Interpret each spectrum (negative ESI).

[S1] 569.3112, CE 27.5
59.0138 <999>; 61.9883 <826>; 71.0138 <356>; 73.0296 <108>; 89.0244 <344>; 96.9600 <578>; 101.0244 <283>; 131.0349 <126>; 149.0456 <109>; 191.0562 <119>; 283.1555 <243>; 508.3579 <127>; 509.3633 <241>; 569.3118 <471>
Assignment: Small ions: 149.0456 C5H9O5-, 101.0244 C4H5O3-, 89.0244 C3H5O3-, 73.0296 C3H5O2-, 71.0138 C3H3O2-, 59.0138 C2H3O2-.

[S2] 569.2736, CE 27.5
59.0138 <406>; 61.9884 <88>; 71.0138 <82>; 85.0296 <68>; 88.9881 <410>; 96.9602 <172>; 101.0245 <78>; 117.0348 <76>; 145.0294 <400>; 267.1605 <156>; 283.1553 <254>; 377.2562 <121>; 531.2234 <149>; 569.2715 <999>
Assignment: Small ions: 101.0245 C4H5O3-, 85.0296 C4H5O2-, 71.0138 C3H3O2-, 59.0138 C2H3O2-.

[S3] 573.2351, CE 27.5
59.0139 <55> <C2H3O2->; 121.0294 <128> <C7H5O2->; 122.0373 <132> <C7H6O2-•>; 149.0246 <565> <C8H5O3->; 150.0324 <999> <C8H6O3-•>; 164.0481 <135> <C9H8O3-•>; 165.0558 <778> <C9H9O3->; 166.0637 <391> <C9H10O3-•>; 181.0872 <180> <C10H13O3->; 195.0665 <320> <C10H11O4->; 314.1169 <67>; 329.1396 <151> <C19H21O5->; 343.1191 <212> <C19H19O6->; 525.2137 <223> <C29H33O9- (CH4O2 lost)>
Assignment: [M-H]- of C30H38O11; best candidate, uncertain: COc1cc(C(O)C(CO)Oc2ccc(C(O)C(CO)Oc3ccc(CCCO)cc3OC)cc2OC)ccc1O. Class: Dibenzylbutane lignans.
Structure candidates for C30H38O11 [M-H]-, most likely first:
  COc1cc(C(O)C(CO)Oc2ccc(C(O)C(CO)Oc3ccc(CCCO)cc3OC)cc2OC)ccc1O: 70%
  something else: 30%

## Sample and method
Source given for the study: Illicium henryi
Instrument: Q Exactive
Title: Reference metabolome of Illicium henryi, several tissues, redundant spectra removed
